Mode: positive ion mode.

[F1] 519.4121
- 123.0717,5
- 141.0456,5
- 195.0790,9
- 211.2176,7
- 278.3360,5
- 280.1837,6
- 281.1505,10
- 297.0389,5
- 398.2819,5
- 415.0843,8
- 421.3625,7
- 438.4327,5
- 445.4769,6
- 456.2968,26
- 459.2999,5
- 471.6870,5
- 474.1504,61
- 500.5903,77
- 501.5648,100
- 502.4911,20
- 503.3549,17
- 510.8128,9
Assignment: Best ion formula, uncertain: C31H55N2O4+. Another ion of the same compound would help confirm this. Some main peaks are unassigned, so the spectrum may be mixed. It comes off at 2611 s.

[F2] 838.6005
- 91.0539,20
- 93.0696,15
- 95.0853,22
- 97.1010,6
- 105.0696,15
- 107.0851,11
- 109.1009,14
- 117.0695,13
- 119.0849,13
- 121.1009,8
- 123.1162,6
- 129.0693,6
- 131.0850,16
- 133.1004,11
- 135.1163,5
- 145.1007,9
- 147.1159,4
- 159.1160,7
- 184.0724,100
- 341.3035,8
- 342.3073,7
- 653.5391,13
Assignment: Small ions: 159.1160 C12H15+, 145.1007 C11H13+, 133.1004 C10H13+, 131.0850 C10H11+, 129.0693 C10H9+, 123.1162 C9H15+, 121.1009 C9H13+, 119.0849 C9H11+, 117.0695 C9H9+, 109.1009 C8H13+, 107.0851 C8H11+, 105.0696 C8H9+, 97.1010 C7H13+, 95.0853 C7H11+, 93.0696 C7H9+, 91.0539 C7H7+. Commonly read as 91.0539 (benzyl or tropylium), though other structures fit. It comes off at 2698 s.

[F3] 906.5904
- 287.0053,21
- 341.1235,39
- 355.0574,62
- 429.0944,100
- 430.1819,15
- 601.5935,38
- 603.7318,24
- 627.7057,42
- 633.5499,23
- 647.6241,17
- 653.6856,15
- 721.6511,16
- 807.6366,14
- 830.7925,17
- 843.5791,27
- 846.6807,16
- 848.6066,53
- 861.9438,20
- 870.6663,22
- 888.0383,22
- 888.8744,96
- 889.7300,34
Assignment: Best ion formula, uncertain: C47H87NO13P+. What was isolated is the M+2 isotope of that ion. It comes off at 2739 s.

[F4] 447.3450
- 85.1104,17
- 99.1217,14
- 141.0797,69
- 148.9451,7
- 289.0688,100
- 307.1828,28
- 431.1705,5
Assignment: Best ion formula, uncertain: C28H47O4+. A better scan would help confirm this. Some main peaks are unassigned, so the spectrum may be mixed. It comes off at 2752 s.

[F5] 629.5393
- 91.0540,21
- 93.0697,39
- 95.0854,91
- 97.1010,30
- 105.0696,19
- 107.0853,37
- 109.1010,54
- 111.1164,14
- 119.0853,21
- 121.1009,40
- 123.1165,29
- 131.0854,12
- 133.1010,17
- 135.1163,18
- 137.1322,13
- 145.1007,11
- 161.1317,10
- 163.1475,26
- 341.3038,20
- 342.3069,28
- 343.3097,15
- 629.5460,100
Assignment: Small ions: 163.1475 C12H19+, 161.1317 C12H17+, 145.1007 C11H13+, 137.1322 C10H17+, 135.1163 C10H15+, 133.1010 C10H13+, 131.0854 C10H11+, 123.1165 C9H15+, 121.1009 C9H13+, 119.0853 C9H11+, 111.1164 C8H15+, 109.1010 C8H13+, 107.0853 C8H11+, 105.0696 C8H9+, 97.1010 C7H13+, 95.0854 C7H11+, 93.0697 C7H9+, 91.0540 C7H7+. Commonly read as 91.0540 (benzyl or tropylium), though other structures fit. It comes off at 2774 s.

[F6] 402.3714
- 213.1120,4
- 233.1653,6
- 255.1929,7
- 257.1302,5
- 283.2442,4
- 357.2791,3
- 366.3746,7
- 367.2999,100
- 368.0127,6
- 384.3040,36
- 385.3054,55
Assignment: Ion formula C27H48NO+; adduct and structure open. A better scan would help confirm this. Some main peaks are unassigned, so the spectrum may be mixed. It comes off at 2833 s.

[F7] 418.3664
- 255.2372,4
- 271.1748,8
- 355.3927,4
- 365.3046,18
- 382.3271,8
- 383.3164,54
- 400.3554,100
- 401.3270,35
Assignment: Ion formula C27H48NO2+; adduct and structure open. It comes off at 2833 s.

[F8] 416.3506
- 271.1815,7
- 380.3025,4
- 381.3112,20
- 398.3570,56
- 399.3259,100 (C27H43O2+ (NH3 lost))
Assignment: Best ion formula, uncertain: C27H46NO2+. Confidence 0.88. It comes off at 2833 s.

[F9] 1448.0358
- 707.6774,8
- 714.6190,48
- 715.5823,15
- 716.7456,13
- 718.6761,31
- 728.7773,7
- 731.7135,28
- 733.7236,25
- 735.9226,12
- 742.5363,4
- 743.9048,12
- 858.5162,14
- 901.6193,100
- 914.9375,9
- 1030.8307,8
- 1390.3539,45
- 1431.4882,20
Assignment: Best ion formula, uncertain: C82H149N2O14P2+. Another ion of the same compound would help confirm this. Some main peaks are unassigned, so the spectrum may be mixed. It comes off at 3152 s.

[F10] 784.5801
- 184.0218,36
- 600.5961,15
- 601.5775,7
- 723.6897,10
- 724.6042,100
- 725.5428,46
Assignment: Best ion formula, uncertain: C44H83NO8P+. A better scan would help confirm this. It comes off at 3292 s.

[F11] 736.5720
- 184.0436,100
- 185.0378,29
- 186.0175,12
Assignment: Tentative formulas, best first: C40H84NO6P2+, score 0.34. It comes off at 3310 s.

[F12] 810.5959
- 184.0057,100
- 184.7975,3
- 626.5753,5
- 750.5779,30 (C44H81NO6P+ (C2H4O2 lost))
- 751.5903,13
Assignment: Likely formula C46H84NO8P ([M+H]+, ion C46H85NO8P+). A better scan would help confirm this. Confidence 0.80. It comes off at 3330 s.

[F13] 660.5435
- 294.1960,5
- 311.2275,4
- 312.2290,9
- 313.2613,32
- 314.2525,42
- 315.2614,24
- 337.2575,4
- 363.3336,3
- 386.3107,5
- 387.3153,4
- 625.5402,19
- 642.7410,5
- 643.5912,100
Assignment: Best ion formula, uncertain: C41H72NO5+. What was isolated is the M+2 isotope of that ion. It comes off at 3339 s.

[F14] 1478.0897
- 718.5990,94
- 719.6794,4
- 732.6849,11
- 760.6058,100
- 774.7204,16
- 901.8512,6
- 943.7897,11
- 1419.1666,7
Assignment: Best ion formula, uncertain: C82H156N2NaO14P2+. Another ion of the same compound would help confirm this. Some main peaks are unassigned, so the spectrum may be mixed. It comes off at 3348 s.

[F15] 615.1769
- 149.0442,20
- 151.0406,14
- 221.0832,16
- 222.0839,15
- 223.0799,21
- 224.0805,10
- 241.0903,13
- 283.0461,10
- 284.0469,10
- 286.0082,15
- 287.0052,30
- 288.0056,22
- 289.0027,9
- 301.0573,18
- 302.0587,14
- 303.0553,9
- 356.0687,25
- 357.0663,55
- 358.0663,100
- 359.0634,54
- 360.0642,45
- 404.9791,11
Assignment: Tentative formulas, best first: C27H32N2NaO13+, score 0.18. It comes off at 3366 s.

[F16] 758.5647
- 184.0640,100
- 294.3192,7
- 574.5525,5
- 617.6279,42
- 697.5936,4
- 698.5731,43
- 699.5646,21 (C39H81NaO6P+ (CHNO2 lost))
Assignment: Tentatively the lipid PC O-32:0;O (C40H82NO8P, [M+Na]+). Another ion of the same compound would help confirm this. Confidence 0.76. It comes off at 3370 s.

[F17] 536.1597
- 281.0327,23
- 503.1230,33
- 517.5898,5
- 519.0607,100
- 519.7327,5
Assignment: Reads as siloxane background ion. A better scan would help confirm this. Confidence 0.93. It comes off at 3412 s.

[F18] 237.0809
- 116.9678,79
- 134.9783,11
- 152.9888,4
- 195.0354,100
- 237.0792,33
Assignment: Reads as calcium adduct ion (CaC8H21O3S+). Confidence 0.93. It comes off at 3413 s.

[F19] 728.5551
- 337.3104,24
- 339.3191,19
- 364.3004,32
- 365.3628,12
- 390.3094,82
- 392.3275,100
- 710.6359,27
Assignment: Ion formula C41H79NO7P+; adduct and structure open. A better scan would help confirm this. It comes off at 3419 s.

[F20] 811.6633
- 183.9793,100
- 185.0365,7 (C8H10O3P+)
- 627.5710,11
- 793.8378,6
- 794.7290,12
Assignment: Tentatively the lipid SM 42:3;O2 (C47H91N2O6P, [M+H]+). Another ion of the same compound would help confirm this. Confidence 0.63. It comes off at 3437 s.

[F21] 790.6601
- 184.0509,89
- 185.0093,32
- 186.0416,17
- 605.6185,100 (C41H81O2+ (C4H12NO5P lost))
- 649.6782,15
- 747.5850,6
- 772.7773,11
Assignment: Tentatively the lipid PC O-37:0 (C45H92NO7P, [M+H]+). Confidence 0.69. It comes off at 3651 s.

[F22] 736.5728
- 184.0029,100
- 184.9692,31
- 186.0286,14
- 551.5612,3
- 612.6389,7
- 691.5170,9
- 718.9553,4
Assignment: Tentative formulas, best first: C40H84NO6P2+, score 0.43. It comes off at 3749 s.

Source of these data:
Source: Mus musculus
MS platform: LTQ Orbitrap Velos Pro
Method: lipidomics LC-MS/MS positive mode, LTQ Orbitrap Velos Pro
Time: 7 days
Material: lung
Project: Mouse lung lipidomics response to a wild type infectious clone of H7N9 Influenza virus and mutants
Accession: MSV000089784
